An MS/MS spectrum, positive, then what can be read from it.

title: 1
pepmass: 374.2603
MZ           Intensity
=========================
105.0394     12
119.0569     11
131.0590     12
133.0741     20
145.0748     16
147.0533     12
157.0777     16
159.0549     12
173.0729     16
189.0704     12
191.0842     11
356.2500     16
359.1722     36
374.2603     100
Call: Precursor loses H2O to 356.2500. Low-mass fragments fit 159.0549 C9H7N2O+. Observed at 0.6 min.

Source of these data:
Source: Lobophytum sp.
Instrument: maXis
Material: soft coral extract
Title: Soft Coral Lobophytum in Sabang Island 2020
Keywords: Soft Coral, Diterpene, Cembranoids
